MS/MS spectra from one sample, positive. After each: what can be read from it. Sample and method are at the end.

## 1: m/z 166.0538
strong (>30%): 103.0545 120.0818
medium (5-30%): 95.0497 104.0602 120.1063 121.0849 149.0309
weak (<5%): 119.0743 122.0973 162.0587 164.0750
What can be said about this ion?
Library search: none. No confident formula. Fragments with one fitting formula: 103.0545 C8H7+. tR 20 s.

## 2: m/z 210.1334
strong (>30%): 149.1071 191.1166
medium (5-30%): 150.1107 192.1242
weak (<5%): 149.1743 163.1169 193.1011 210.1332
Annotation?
Ion formula C11H17N2O2+; adduct and structure open. The selected precursor is its M+1 isotope peak. tR 49 s.

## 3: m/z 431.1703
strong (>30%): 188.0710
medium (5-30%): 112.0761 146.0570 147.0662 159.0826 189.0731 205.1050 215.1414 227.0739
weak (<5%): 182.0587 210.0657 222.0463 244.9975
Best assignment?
Tentative composition C22H24N4NaO4+. tR 60 s.
Structure candidates for C11H12N2O2 [2M+Na]+, most likely first: 0.30 Tryptophan, NC(Cc1c[nH]c2ccccc12)C(=O)O | 0.70 none of these
Assigned peaks: 112.0761: C6H10NO+ | 182.0587: C10H9NNaO+ | 188.0710: C11H10NO2+ | 205.1050: C8H14N4NaO+

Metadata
Source given for the study: animalia
MS platform: maXis
Preparation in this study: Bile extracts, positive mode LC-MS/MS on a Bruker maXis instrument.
Method: positive mode LC-MS/MS, maXis
Material: bile
Title: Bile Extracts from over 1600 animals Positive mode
